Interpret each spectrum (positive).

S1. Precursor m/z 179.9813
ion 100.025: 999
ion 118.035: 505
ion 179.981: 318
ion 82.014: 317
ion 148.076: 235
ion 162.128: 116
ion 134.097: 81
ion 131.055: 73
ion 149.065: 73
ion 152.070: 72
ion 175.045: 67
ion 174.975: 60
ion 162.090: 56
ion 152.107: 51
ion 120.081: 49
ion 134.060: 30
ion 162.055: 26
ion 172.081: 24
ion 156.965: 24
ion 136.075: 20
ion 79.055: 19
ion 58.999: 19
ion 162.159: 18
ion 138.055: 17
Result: Neutral losses: SO3 to 100.025. No formula scored well. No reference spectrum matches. It comes off at 1.1 min.

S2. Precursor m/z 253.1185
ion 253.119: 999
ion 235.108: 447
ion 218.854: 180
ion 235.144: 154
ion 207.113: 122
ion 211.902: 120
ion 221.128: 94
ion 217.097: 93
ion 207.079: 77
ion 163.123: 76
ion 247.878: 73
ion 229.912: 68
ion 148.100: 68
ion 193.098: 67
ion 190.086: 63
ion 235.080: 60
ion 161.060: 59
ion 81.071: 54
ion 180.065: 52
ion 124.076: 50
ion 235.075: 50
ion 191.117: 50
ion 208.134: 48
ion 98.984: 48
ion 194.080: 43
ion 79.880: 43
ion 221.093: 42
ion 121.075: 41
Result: Tentative composition C12H17N2O4+. It comes off at 1.2 min.

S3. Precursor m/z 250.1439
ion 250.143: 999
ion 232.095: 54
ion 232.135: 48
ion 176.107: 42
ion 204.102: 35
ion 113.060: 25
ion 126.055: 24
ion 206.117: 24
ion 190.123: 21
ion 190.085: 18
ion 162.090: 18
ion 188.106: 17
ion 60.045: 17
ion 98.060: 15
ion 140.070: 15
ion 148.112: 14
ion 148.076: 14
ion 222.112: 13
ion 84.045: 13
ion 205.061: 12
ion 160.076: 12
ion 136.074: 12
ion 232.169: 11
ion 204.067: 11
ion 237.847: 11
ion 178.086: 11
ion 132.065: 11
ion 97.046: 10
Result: Ion formula C14H20NO3+; adduct and structure open. It comes off at 1.2 min.

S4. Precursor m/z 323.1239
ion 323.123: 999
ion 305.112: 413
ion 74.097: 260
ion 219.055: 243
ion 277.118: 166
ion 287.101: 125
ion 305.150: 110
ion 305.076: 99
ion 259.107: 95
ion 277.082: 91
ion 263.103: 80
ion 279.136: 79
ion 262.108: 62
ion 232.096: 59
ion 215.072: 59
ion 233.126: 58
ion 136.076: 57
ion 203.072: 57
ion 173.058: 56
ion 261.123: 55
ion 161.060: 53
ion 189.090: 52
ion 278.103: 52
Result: Ion formula C15H19N2O6+; adduct and structure open. It comes off at 1.1 min.

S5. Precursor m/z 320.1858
ion 320.186: 999 (C18H26NO4+ precursor)
ion 74.097: 229 (C4H12N+)
ion 164.143: 33 (C11H18N+ (loss of C7H8O4))
ion 302.142: 31
ion 213.128: 29 (C15H17O+ (loss of C3H9NO3))
ion 303.096: 26
Result: C18H26NO4+; most likely C18H25NO4 as [M+H]+. No structure assigned. Estimated probability 0.75. It comes off at 1.2 min.

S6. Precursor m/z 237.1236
ion 237.124: 999 (C12H17N2O3+ precursor)
ion 219.113: 251 (C12H15N2O2+ (loss of H2O))
ion 115.964: 193
ion 133.975: 101
ion 219.075: 86
ion 191.117: 69
ion 175.123: 54 (C11H15N2+ (loss of CH2O3))
ion 177.103: 39 (C10H13N2O+ (loss of C2H4O2))
ion 113.964: 39
ion 209.093: 35 (C10H13N2O3+ (loss of C2H4))
ion 192.101: 34
ion 220.097: 34 (C12H14NO3+ (loss of NH3))
ion 191.083: 31 (C10H11N2O2+ (loss of C2H6O))
ion 179.082: 30 (C9H11N2O2+ (loss of C3H6O))
ion 121.102: 29 (C9H13+ (loss of C3H4N2O3))
ion 192.066: 27 (C10H10NO3+ (loss of C2H7N))
ion 201.103: 27 (C12H13N2O+ (loss of 2 H2O))
ion 153.066: 27 (C7H9N2O2+ (loss of C5H8O))
ion 136.075: 26 (C8H10NO+ (loss of C4H7NO2))
ion 202.087: 23 (C12H12NO2+ (loss of H2O + NH3))
ion 127.075: 22 (C7H11O2+ (loss of C5H6N2O))
ion 135.080: 22 (C9H11O+ (loss of C3H6N2O2))
ion 149.095: 22
ion 81.070: 22 (C6H9+ (loss of C6H8N2O3))
ion 175.084: 20
ion 57.071: 19 (C4H9+ (loss of C8H8N2O3))
ion 78.011: 18
Result: Tentative composition C12H17N2O3+. Estimated probability 0.89. It comes off at 1.2 min.

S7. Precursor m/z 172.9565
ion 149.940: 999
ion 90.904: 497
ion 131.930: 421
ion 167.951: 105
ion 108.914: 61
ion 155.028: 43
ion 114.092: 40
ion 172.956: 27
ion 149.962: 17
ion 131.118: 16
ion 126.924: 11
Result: Reads as inorganic or metal-containing ion. Estimated probability 0.80. It comes off at 1.2 min.

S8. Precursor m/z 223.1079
ion 223.108: 999 (C11H15N2O3+ precursor)
ion 205.098: 236 (C11H13N2O2+ (loss of H2O))
ion 120.081: 202 (C8H10N+ (loss of C3H5NO3))
ion 177.103: 197 (C10H13N2O+ (loss of CH2O2))
ion 179.082: 143 (C9H11N2O2+ (loss of C2H4O))
ion 151.087: 93 (C8H11N2O+ (loss of C3H4O2))
ion 164.920: 63
ion 205.132: 56
ion 199.989: 55
ion 205.062: 54
ion 178.086: 47
ion 206.082: 40 (C11H12NO3+ (loss of NH3))
ion 195.112: 36
ion 207.033: 36
ion 191.117: 35
ion 164.070: 34 (C9H10NO2+ (loss of C2H5NO))
ion 209.010: 31
ion 195.078: 28
ion 105.070: 25 (C8H9+ (loss of C3H6N2O3))
ion 135.080: 23 (C9H11O+ (loss of C2H4N2O2))
ion 65.890: 23
ion 55.018: 22 (C3H3O+ (loss of C8H12N2O2))
Result: C11H15N2O3+; most likely C11H14N2O3 as [M+H]+. No structure assigned. Estimated probability 0.73. It comes off at 1.2 min.

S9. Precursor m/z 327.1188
ion 74.097: 999 (C4H12N+)
ion 309.107: 742
ion 327.116: 643 (C14H19N2O7+ precursor)
ion 98.985: 466
ion 223.112: 438
ion 281.113: 403 (C13H17N2O5+ (loss of CH2O2))
ion 309.146: 401
ion 291.098: 372 (C14H15N2O5+ (loss of 2 H2O))
ion 175.075: 322 (C11H11O2+ (loss of C3H8N2O5))
ion 263.100: 301
ion 291.133: 254
ion 110.060: 229 (C6H8NO+)
ion 147.080: 227 (C10H11O+ (loss of C4H8N2O6))
ion 273.128: 215
ion 137.060: 213 (C8H9O2+ (loss of C6H10N2O5))
ion 69.034: 203 (C4H5O+)
ion 235.107: 187
ion 282.095: 187
ion 292.082: 186 (C14H14NO6+ (loss of H2O + NH3))
ion 129.071: 186 (C10H9+ (loss of C4H10N2O7))
ion 241.119: 178 (C11H17N2O4+ (loss of C3H2O3))
ion 185.793: 171
ion 135.842: 163
ion 128.872: 153
Result: C14H19N2O7+; most likely C14H18N2O7 as [M+H]+. No structure assigned. This scan alone may not settle the call. Estimated probability 0.73. It comes off at 1.2 min.
Candidates for C14H18N2O7 [M+H]+, with the chance of each: 0.15 Humilixanthin, O=C(O)C1=CC(=CC=NC(CCCO)C(=O)O)CC(C(=O)O)N1; 0.85 none of these

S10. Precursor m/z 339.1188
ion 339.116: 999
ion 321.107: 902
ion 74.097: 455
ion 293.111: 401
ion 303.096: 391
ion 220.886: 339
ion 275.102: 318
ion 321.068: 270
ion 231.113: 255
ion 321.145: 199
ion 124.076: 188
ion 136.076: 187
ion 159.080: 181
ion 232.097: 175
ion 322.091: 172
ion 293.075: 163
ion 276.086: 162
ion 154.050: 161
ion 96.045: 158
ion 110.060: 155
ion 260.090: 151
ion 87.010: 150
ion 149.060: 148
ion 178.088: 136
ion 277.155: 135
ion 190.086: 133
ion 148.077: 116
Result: Tentative composition C15H19N2O7+. It comes off at 1.2 min.

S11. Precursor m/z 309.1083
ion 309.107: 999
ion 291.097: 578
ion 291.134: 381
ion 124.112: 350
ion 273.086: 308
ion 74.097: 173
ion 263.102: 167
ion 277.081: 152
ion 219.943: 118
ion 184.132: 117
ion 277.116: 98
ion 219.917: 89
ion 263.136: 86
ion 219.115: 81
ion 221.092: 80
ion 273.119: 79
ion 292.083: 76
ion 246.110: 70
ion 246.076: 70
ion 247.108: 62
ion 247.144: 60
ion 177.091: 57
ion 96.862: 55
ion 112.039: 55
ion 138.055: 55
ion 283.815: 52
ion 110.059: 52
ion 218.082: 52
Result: Neutral losses: NH3 to 292.083. By mass alone: 138.055 C7H8NO2+, 124.112 C8H14N+, 112.039 C5H6NO2+, 74.097 C4H12N+. No formula scored well. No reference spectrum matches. It comes off at 1.1 min.

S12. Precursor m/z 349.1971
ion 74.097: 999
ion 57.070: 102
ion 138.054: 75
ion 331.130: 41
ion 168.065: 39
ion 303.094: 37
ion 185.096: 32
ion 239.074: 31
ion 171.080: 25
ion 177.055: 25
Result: By mass alone: 74.097 C4H12N+, 57.070 C4H9+. Tentative formulas, best first: C15H29N2O7+ (score 0.39, explains 57%). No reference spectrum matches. It comes off at 1.2 min.

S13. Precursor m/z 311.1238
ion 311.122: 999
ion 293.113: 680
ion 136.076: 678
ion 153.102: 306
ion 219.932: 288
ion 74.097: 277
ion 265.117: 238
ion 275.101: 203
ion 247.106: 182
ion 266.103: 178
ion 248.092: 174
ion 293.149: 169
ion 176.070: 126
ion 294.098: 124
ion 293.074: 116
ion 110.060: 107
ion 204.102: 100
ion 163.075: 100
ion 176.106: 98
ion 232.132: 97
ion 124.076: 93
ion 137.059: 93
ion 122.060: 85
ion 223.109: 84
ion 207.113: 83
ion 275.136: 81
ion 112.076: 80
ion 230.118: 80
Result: Neutral losses: NH3 to 294.098, CH3NO to 266.103. By mass alone: 136.076 C8H10NO+, 124.076 C7H10NO+, 122.060 C7H8NO+, 112.076 C6H10NO+, 74.097 C4H12N+. No formula scored well. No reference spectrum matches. It comes off at 1.2 min.

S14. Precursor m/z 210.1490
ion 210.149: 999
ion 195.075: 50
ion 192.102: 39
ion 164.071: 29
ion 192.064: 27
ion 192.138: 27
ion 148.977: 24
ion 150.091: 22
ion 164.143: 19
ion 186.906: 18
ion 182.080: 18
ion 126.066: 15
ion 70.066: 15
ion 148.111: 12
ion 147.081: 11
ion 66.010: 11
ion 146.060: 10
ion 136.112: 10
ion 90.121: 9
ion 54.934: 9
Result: Tentative composition C12H20NO2+. It comes off at 1.1 min.

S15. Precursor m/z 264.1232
ion 264.124: 999 (C14H18NO4+ precursor)
ion 144.066: 165 (C6H10NO3+ (loss of C8H8O))
ion 160.112: 44 (C11H14N+ (loss of C3H4O4))
ion 246.113: 37 (C14H16NO3+ (loss of H2O))
ion 196.097: 34 (C10H14NO3+ (loss of C4H4O))
ion 218.117: 33 (C13H16NO2+ (loss of CH2O2))
ion 222.113: 31 (C12H16NO3+ (loss of C2H2O))
ion 221.850: 30
ion 220.133: 22 (C13H18NO2+ (loss of CO2))
ion 202.123: 20 (C13H16NO+ (loss of CH2O3))
ion 218.083: 20
ion 219.114: 18
ion 178.086: 17 (C10H12NO2+ (loss of C4H6O2))
ion 204.103: 15 (C12H14NO2+ (loss of C2H4O2))
ion 247.107: 13
ion 190.087: 12 (C11H12NO2+ (loss of C3H6O2))
ion 96.045: 12 (C5H6NO+ (loss of C9H12O3))
ion 66.029: 12
ion 110.060: 11 (C6H8NO+ (loss of C8H10O3))
ion 204.139: 11
ion 232.115: 10
ion 98.060: 10 (C5H8NO+ (loss of C9H10O3))
ion 75.001: 9
Result: C14H18NO4+; most likely C14H17NO4 as [M+H]+. No structure assigned. Estimated probability 0.73. It comes off at 1.2 min.

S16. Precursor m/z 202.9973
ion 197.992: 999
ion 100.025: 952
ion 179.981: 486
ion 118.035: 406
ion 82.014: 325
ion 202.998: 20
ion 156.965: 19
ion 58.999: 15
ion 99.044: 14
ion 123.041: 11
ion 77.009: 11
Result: Probably not a sample metabolite as such: magnesium adduct ion, MgC4H7N2O4S+. Estimated probability 0.50. It comes off at 1.1 min.

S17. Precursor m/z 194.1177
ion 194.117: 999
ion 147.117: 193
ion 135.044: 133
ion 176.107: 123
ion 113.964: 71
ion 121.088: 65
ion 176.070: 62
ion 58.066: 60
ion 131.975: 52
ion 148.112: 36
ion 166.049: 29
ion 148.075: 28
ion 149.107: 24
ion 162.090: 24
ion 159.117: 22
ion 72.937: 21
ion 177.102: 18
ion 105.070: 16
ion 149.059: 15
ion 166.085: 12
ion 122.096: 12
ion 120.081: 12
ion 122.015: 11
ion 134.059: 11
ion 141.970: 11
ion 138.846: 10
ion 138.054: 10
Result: Ion formula C11H16NO2+; adduct and structure open. It comes off at 1.2 min.

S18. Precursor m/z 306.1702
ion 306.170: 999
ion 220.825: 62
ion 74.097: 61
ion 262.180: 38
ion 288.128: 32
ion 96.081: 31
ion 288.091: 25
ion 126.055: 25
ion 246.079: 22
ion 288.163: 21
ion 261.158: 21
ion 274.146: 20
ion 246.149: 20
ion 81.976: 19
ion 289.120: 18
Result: Tentative composition C17H24NO4+. It comes off at 1.2 min.

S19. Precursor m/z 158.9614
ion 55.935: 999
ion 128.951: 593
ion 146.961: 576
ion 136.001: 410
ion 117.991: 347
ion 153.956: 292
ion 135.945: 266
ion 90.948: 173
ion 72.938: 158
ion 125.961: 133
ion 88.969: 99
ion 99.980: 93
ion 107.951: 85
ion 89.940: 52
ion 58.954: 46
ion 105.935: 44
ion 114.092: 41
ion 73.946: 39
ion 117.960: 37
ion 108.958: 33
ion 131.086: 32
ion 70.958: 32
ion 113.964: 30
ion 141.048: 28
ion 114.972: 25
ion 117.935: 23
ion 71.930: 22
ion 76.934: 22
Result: Reads as inorganic or metal-containing ion. Estimated probability 0.80. It comes off at 1.1 min.

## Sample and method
Source given for the study: environmental samples
MS platform: Q Exactive
This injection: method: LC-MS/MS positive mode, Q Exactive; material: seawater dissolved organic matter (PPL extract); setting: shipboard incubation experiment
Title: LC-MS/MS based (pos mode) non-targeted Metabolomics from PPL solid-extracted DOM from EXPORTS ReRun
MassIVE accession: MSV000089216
